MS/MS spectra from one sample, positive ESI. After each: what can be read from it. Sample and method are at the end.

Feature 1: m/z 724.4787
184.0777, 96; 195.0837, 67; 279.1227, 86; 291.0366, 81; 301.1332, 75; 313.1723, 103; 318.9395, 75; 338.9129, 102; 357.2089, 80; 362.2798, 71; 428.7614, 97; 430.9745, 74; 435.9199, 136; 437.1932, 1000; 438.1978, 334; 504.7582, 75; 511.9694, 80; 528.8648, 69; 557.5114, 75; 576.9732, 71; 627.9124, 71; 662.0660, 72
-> Tentative composition C41H67NNaO8+. This ion alone may not settle the call. (p = 0.54). Observed at 5.3 min.
Fragment ions: m/z 279.1227 C15H19O5+; m/z 362.2798 C24H37NNa+; m/z 437.1932 C24H30NaO6+

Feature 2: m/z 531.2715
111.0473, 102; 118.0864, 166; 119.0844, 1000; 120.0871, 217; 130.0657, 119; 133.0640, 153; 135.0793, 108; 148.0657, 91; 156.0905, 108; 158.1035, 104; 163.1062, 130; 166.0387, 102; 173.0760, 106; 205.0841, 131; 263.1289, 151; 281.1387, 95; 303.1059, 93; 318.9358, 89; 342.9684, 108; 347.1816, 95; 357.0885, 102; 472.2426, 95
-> Low-mass fragments fit 130.0657 C9H8N+, 118.0864 C5H12NO2+. Observed at 5.8 min.

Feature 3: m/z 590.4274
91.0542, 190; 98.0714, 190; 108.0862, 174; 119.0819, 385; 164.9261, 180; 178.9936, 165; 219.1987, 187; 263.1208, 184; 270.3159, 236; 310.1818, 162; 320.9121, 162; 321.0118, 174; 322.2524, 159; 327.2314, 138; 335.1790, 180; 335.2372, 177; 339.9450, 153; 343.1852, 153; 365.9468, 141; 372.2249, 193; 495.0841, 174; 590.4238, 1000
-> Tentative composition C31H60NO9+. This scan alone may not settle the call. Observed at 7.5 min.

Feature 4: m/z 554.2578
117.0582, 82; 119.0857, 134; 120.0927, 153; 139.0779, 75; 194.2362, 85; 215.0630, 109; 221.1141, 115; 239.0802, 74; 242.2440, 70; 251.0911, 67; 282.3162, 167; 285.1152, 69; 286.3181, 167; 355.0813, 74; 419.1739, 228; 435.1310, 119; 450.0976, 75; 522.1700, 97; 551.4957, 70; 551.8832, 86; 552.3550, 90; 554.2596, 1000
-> Low-mass fragments fit 119.0857 C9H11+. Observed at 7.9 min.

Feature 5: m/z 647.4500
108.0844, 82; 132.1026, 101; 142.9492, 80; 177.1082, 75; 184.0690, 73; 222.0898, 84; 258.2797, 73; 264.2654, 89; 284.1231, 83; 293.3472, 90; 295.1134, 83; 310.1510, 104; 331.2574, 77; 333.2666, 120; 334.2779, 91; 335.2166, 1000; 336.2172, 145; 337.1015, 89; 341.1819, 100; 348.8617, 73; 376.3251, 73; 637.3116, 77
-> Tentative composition C36H64NaO8+. (p = 0.77). Observed at 7.9 min.
Fragment ions: m/z 335.2166 C18H32NaO4+

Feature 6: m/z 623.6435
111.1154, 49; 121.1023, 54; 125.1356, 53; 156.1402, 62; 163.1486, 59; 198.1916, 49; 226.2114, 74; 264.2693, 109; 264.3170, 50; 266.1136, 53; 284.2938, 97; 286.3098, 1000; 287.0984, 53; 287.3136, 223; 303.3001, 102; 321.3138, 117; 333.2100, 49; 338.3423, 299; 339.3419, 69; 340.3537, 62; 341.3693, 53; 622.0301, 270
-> Low-mass fragments fit 163.1486 C12H19+. Candidate ion formulas, none certain: C40H83N2O2+, score 0.25. Observed at 9.2 min.

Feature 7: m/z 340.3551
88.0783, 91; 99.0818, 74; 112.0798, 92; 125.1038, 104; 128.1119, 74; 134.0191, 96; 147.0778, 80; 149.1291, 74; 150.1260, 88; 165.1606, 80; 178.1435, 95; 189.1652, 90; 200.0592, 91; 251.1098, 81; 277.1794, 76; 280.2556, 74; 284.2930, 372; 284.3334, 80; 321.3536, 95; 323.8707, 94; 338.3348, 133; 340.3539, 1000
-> Neutral losses: C4H8 to 284.2930. Observed at 9.2 min.

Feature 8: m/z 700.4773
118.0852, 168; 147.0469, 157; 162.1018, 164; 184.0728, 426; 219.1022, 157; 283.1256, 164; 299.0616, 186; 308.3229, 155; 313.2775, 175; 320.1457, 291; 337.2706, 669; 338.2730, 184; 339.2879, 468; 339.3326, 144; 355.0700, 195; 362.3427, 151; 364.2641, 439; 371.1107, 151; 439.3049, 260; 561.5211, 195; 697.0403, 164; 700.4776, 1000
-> Low-mass fragments fit 162.1018 C9H12N3+, 118.0852 C5H12NO2+. Observed at 9.3 min.

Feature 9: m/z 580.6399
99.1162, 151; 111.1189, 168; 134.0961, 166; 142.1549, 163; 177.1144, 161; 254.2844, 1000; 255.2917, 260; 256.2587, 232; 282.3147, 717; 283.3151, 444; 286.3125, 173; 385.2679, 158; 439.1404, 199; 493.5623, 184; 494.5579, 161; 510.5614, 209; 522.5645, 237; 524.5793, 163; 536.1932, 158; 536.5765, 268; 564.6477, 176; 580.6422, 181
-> Tentative composition C39H82NO+. Observed at 10.4 min.

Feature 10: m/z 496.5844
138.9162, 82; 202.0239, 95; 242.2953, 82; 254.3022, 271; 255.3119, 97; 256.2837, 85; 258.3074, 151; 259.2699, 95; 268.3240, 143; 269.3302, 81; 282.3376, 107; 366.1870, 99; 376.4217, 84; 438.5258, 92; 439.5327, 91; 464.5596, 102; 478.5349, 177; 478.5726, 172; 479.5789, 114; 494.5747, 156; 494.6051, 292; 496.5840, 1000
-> Neutral losses: H2O to 478.5726, CH4O to 464.5596. Observed at 10.6 min.

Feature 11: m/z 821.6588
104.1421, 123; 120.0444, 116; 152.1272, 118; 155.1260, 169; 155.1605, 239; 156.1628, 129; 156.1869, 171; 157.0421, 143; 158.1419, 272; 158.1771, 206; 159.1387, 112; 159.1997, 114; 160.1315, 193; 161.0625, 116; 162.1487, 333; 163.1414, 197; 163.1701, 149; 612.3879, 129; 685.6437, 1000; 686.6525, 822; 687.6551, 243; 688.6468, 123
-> Low-mass fragments fit 162.1487 C8H20NO2+, 159.1387 C9H19O2+. Observed at 11.0 min.

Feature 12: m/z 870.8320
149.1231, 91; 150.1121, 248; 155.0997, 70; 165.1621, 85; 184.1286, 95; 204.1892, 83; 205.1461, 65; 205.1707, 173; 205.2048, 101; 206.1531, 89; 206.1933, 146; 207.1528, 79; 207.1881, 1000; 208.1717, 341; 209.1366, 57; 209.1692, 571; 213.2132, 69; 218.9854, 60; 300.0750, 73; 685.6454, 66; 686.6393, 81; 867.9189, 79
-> Low-mass fragments fit 150.1121 C6H16NO3+. Observed at 11.1 min.

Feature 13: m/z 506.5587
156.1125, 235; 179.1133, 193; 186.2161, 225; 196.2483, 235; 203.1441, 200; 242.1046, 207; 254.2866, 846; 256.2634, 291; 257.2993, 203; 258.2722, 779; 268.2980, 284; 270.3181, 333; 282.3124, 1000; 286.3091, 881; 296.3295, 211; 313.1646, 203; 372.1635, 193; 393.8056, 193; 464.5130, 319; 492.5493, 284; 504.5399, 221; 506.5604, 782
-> Neutral losses: C3H6 to 464.5130. Low-mass fragments fit 156.1125 C7H14N3O+. Observed at 12.0 min.

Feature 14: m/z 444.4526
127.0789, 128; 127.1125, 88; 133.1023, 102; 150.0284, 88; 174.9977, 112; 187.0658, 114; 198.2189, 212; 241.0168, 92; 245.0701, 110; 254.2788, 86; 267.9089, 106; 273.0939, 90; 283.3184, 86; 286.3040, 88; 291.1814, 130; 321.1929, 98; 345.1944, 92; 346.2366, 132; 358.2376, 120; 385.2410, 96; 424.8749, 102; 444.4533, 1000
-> Low-mass fragments fit 127.1125 C8H15O+. Observed at 12.1 min.

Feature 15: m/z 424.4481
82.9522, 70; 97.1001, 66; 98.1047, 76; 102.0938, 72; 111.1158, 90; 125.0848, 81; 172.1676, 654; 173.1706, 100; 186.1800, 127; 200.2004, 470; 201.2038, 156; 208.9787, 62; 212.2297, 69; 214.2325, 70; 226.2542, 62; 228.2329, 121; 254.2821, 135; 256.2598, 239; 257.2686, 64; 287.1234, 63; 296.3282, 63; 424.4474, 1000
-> Low-mass fragments fit 111.1158 C8H15+, 97.1001 C7H13+. Observed at 12.3 min.

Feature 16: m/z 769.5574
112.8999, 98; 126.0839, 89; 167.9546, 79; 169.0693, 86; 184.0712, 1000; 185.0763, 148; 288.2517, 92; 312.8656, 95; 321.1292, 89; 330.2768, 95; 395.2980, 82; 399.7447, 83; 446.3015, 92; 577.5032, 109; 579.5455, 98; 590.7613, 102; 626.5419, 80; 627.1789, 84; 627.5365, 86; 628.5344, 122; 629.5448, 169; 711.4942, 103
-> Neutral losses: C2H8NO4P to 628.5344. Observed at 13.3 min.

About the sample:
Acquired on: maXis
Run type: blank
Title: WinCF pH Experiments
